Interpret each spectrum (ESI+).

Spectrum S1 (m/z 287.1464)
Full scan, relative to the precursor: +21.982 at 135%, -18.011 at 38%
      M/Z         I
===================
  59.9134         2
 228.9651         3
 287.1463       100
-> Ion formula probably C12H24NaO6+. This scan alone may not settle the call. tR 1.6 min. Collision energy 23.

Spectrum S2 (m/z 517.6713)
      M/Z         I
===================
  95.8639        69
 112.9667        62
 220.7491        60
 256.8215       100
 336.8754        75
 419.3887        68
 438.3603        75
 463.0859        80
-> Reads as inorganic or metal-containing ion. (p = 0.65). tR 1.5 min. Collision energy 23.

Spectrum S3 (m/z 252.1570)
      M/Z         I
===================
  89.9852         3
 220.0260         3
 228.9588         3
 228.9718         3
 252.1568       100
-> Ion formula probably C12H23NNaO3+. This scan alone may not settle the call. tR 1.7 min. Collision energy 23.

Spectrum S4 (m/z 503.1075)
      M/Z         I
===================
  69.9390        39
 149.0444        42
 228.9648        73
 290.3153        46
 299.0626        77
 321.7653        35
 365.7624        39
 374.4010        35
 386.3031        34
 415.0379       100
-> Reads as siloxane background ion. This scan alone may not settle the call. (p = 0.93). tR 1.4 min. Collision energy 23.

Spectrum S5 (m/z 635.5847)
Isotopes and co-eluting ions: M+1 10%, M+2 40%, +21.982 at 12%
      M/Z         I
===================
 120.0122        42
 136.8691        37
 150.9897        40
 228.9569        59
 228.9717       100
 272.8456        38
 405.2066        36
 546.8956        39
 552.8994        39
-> Reads as inorganic or metal-containing ion. (p = 0.65). tR 1.5 min. Collision energy 23.

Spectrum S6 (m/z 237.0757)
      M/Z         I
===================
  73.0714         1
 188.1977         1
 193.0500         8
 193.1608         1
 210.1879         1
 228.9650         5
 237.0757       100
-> Composition C12H13O5+; not identified further. This scan alone may not settle the call. tR 1.6 min. Collision energy 23.

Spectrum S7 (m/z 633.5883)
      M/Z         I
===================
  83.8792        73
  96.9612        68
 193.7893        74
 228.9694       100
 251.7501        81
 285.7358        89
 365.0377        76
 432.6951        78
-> Reads as inorganic or metal-containing ion. (p = 0.65). tR 1.7 min. Collision energy 23.

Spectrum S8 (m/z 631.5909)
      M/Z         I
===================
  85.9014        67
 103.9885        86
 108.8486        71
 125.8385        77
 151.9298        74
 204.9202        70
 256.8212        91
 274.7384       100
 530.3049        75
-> Reads as inorganic or metal-containing ion. (p = 0.65). tR 1.6 min. Collision energy 23.

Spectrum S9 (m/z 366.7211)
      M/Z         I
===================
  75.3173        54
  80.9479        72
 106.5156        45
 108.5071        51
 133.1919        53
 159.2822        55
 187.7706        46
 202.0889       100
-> Reads as inorganic or metal-containing ion. This scan alone may not settle the call. (p = 0.78). tR 1.4 min. Collision energy 23.

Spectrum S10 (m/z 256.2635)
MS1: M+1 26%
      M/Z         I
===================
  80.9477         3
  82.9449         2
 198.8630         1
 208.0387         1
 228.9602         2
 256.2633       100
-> Ion formula probably C16H34NO+. This ion alone may not settle the call. tR 1.5 min. Collision energy 23.

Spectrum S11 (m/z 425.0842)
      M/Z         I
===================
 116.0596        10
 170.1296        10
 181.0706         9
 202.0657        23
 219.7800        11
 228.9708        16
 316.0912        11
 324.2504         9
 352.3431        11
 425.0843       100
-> Reads as inorganic or metal-containing ion. This scan alone may not settle the call. (p = 0.78) The spectrum may be mixed. tR 1.6 min. Collision energy 23.

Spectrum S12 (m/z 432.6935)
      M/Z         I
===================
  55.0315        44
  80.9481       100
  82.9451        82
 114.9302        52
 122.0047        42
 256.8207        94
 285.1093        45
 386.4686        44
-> Reads as inorganic or metal-containing ion. This scan alone may not settle the call. (p = 0.78). tR 1.5 min. Collision energy 23.

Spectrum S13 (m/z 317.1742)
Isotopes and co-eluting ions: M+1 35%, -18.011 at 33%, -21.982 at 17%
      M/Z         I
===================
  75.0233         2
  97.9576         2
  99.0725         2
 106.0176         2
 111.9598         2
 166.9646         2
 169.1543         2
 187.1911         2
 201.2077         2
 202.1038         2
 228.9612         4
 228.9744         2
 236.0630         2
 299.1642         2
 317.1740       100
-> Composition C19H25O4+; not identified further. This scan alone may not settle the call. tR 1.7 min. Collision energy 23.

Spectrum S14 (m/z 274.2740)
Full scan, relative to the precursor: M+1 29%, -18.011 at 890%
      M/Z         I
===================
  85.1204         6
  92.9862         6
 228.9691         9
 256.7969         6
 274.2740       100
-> Ion formula probably C16H36NO2+. tR 1.4 min. Collision energy 23.

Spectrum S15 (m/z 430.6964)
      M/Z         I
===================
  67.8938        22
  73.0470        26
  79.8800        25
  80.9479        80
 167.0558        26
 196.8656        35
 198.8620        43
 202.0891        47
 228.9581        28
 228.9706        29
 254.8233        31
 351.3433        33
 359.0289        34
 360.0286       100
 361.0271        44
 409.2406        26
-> Reads as inorganic or metal-containing ion. This scan alone may not settle the call. (p = 0.78). tR 1.5 min. Collision energy 23.

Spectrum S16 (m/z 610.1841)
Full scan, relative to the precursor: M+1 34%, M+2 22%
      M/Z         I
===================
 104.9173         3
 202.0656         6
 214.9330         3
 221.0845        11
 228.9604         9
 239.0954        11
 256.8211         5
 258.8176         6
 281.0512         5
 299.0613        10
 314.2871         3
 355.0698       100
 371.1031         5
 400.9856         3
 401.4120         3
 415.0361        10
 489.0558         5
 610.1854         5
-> Reads as siloxane background ion. (p = 0.95). tR 1.4 min. Collision energy 23.

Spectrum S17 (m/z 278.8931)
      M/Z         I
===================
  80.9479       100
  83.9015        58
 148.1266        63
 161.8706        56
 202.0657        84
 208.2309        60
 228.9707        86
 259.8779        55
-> Reads as inorganic or metal-containing ion. (p = 0.65) The spectrum may be mixed. tR 1.4 min. Collision energy 23.

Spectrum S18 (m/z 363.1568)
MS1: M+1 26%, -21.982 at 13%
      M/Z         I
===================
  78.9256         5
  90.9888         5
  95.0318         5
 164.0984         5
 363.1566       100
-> Ion formula probably C21H24NaO4+. This ion alone may not settle the call. tR 1.6 min. Collision energy 23.

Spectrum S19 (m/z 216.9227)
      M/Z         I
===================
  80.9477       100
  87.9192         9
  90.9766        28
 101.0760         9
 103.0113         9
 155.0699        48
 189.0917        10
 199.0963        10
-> Likely salt cluster ion: C2H2O4ClNa4+. (p = 0.97). tR 1.6 min. Collision energy 23.

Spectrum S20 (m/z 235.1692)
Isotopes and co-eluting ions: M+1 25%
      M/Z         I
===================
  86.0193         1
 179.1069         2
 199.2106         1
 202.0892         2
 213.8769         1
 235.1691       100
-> Ion formula probably C15H23O2+. tR 1.7 min. Collision energy 23.

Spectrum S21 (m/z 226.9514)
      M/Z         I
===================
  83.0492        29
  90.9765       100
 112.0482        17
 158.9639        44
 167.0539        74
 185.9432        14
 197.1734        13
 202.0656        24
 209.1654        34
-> Likely salt cluster ion: C3HO4F3Na3+. This scan alone may not settle the call. (p = 0.95) The spectrum may be mixed. tR 1.6 min. Collision energy 23.

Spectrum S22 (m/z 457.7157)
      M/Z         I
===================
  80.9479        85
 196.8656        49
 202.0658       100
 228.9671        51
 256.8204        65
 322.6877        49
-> Reads as inorganic or metal-containing ion. (p = 0.65). tR 1.4 min. Collision energy 23.

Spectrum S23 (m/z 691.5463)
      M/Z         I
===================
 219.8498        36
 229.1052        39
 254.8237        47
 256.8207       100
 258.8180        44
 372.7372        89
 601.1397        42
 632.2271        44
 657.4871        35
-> Reads as inorganic or metal-containing ion. (p = 0.65). tR 1.5 min. Collision energy 23.

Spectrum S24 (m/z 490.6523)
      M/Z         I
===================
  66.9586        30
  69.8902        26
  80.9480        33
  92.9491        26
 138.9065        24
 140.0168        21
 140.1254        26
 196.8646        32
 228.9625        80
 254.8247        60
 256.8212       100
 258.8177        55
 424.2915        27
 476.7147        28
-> Reads as inorganic or metal-containing ion. (p = 0.65). tR 1.5 min. Collision energy 23.

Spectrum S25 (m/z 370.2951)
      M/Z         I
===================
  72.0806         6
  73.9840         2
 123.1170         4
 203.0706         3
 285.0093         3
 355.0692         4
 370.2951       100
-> Ion formula probably C21H40NO4+. tR 1.7 min. Collision energy 23.

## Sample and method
Organism: Homo sapiens
Instrument: Thermo Orbitrap Exploris 240
Treatment: HCMV infection (TB40/E-GFP)
Material: cultured fibroblast cells
Strain: HFF-hTERT fibroblasts
Time: 72 hours post infection
Sample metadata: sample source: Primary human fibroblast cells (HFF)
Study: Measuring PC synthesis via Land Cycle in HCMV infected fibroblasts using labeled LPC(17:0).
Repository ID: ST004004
